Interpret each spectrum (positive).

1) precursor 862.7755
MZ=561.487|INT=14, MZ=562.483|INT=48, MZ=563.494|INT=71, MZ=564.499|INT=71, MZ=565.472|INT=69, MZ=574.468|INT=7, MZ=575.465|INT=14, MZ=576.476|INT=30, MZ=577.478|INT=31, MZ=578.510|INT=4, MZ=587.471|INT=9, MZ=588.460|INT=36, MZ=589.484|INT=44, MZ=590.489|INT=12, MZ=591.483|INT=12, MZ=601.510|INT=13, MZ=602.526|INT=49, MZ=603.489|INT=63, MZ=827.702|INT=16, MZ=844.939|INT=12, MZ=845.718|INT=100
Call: Best ion formula, uncertain: C54H102NO6+. What was isolated is the M+2 isotope of that ion. RT 27.4 min.

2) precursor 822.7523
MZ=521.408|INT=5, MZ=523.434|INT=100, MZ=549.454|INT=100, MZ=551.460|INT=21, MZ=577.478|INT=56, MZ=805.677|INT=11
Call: Ion formula C51H100NO6+; adduct and structure open. This scan alone may not settle the call. Much of the strong signal is not assigned to this ion. RT 27.7 min.

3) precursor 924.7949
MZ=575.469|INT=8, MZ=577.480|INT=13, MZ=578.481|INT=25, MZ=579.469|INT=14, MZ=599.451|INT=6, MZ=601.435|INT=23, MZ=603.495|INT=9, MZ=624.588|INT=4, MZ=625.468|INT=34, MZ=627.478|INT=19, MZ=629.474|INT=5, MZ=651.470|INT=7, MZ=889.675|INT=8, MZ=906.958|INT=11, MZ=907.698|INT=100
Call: Best ion formula, uncertain: C59H106NO6+. This scan alone may not settle the call. Much of the strong signal is not assigned to this ion. RT 27.3 min.

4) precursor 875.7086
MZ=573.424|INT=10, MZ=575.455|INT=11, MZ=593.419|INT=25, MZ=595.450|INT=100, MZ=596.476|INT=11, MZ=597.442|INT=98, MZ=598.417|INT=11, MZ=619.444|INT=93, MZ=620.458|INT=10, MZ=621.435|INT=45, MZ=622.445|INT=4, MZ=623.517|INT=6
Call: Ion formula C55H96NaO6+; adduct and structure open. This scan alone may not settle the call. Much of the strong signal is not assigned to this ion. RT 26.8 min.

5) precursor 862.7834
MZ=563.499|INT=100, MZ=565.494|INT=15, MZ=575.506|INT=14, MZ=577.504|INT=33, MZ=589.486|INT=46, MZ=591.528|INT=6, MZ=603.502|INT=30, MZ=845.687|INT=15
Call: Ion formula C54H104NO6+; adduct and structure open. RT 27.8 min.

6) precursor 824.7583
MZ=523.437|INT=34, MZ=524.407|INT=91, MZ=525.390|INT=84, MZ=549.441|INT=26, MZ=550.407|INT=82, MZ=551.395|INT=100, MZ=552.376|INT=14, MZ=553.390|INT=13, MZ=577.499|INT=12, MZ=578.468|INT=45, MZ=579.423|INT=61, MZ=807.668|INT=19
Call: Best ion formula, uncertain: C51H100NO6+. What was isolated is the M+2 isotope of that ion. RT 27.6 min.

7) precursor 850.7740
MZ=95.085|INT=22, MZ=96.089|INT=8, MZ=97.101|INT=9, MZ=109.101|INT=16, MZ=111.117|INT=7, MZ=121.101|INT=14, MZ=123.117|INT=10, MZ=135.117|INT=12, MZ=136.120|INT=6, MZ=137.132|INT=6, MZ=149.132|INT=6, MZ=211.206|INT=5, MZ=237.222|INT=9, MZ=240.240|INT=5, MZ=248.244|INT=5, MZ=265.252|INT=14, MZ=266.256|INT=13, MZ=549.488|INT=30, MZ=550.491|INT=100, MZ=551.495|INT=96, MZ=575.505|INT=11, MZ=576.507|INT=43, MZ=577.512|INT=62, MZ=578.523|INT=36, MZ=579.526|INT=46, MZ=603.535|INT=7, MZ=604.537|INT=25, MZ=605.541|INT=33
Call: Best ion formula, uncertain: C53H102NO6+. What was isolated is the M+2 isotope of that ion. RT 27.6 min.

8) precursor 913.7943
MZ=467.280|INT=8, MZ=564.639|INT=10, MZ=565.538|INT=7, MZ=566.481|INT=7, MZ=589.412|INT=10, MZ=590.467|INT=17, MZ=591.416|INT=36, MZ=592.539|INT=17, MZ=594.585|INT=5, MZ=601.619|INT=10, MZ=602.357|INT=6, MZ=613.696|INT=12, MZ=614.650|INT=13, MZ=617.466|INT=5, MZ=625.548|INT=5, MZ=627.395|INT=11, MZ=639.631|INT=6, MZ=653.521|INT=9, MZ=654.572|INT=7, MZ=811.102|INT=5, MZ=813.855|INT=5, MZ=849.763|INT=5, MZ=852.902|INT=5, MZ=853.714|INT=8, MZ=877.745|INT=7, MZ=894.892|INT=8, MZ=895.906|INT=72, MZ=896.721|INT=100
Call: Best ion formula, uncertain: C57H105N2O6+. This ion alone may not settle the call. RT 27.2 min.

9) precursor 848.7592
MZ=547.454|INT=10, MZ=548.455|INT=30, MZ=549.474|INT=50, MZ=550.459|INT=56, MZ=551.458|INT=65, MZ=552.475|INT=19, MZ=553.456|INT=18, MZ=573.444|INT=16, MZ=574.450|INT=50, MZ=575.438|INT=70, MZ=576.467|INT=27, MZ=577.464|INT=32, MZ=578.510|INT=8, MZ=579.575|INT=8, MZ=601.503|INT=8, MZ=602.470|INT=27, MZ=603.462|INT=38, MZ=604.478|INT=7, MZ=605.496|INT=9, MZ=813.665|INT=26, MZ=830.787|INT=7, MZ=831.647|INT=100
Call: Best ion formula, uncertain: C53H100NO6+. What was isolated is the M+2 isotope of that ion. RT 27.3 min.

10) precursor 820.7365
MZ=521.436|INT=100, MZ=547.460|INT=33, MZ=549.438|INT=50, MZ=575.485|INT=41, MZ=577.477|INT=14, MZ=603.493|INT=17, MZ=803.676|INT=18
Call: Ion formula C51H98NO6+; adduct and structure open. This scan alone may not settle the call. RT 27.1 min.

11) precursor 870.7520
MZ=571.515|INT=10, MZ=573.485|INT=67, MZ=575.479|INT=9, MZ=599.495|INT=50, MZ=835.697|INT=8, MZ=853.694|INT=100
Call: Best ion formula, uncertain: C55H100NO6+. RT 26.7 min.

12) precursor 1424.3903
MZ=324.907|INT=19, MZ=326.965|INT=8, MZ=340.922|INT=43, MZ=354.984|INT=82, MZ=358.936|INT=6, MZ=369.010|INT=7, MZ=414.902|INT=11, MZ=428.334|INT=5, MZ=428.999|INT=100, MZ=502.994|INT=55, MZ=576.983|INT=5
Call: Reads as siloxane background ion. This scan alone may not settle the call. RT 26.6 min.

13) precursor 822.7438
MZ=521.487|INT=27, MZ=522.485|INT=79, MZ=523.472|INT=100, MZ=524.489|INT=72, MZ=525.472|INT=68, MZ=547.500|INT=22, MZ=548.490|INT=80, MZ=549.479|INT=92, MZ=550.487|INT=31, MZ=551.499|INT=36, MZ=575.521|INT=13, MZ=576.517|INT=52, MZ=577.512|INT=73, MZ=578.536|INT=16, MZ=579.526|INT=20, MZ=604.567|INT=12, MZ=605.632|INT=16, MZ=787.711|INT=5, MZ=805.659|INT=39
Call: Best ion formula, uncertain: C51H98NO6+. What was isolated is the M+2 isotope of that ion. RT 27.1 min.

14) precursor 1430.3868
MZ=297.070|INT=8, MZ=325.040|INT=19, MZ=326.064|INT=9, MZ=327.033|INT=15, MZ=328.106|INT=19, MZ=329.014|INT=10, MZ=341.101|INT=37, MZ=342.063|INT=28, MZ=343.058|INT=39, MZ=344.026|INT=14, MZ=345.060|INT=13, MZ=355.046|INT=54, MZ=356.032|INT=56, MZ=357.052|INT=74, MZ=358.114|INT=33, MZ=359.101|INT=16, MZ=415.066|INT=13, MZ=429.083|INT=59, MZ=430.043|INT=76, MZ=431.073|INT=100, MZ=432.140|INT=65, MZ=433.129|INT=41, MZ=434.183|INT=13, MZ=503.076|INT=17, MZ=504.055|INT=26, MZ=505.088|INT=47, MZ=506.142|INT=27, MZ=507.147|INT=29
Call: Reads as siloxane background ion. This scan alone may not settle the call. RT 26.6 min.

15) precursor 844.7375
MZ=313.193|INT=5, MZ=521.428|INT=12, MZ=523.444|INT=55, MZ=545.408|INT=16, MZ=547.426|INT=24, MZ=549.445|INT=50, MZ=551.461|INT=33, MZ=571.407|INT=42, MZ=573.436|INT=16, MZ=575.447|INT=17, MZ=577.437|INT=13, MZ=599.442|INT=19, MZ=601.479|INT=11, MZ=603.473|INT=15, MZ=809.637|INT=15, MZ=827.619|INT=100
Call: Best ion formula, uncertain: C53H98NO6+. Much of the strong signal is not assigned to this ion. RT 27.0 min.

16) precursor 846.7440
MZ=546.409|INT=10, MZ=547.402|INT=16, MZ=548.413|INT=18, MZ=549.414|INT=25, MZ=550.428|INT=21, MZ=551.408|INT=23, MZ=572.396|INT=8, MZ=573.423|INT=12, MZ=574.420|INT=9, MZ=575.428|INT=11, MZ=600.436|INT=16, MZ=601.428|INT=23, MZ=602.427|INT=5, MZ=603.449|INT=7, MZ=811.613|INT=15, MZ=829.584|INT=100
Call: Best ion formula, uncertain: C53H98NO6+. What was isolated is the M+2 isotope of that ion. RT 26.8 min.

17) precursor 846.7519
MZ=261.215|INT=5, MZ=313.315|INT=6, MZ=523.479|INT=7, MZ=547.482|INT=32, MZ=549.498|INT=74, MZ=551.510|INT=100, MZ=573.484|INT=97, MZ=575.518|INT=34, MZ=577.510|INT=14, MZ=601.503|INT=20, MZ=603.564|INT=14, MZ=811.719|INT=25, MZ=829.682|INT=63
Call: Ion formula C53H100NO6+; adduct and structure open. RT 27.4 min.

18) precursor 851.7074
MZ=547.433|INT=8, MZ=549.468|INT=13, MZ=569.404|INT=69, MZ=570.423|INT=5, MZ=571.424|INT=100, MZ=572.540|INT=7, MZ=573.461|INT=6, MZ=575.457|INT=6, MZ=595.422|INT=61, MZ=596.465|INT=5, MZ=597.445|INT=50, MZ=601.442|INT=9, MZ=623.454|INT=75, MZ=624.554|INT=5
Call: Best ion formula, uncertain: C55H95O6+. This scan alone may not settle the call. Much of the strong signal is not assigned to this ion. RT 27.2 min.

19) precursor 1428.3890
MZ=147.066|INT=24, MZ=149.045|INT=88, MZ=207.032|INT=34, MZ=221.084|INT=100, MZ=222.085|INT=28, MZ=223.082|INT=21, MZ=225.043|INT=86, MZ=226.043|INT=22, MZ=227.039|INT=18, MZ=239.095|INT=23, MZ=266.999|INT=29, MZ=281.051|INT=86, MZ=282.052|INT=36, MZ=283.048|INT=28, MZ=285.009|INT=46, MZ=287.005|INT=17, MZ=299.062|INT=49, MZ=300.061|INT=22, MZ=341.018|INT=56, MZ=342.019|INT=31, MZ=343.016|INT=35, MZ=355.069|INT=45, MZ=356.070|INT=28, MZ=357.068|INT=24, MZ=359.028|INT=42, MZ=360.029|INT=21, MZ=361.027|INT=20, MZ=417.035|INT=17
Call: Small ions: 149.045 C5H9O5+, 147.066 C6H11O4+. RT 26.6 min.

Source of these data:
Species: Homo sapiens
MS platform: LTQ Velos ETD
Material: blood plasma
Method: LC-MS/MS lipidomics positive mode
Clinical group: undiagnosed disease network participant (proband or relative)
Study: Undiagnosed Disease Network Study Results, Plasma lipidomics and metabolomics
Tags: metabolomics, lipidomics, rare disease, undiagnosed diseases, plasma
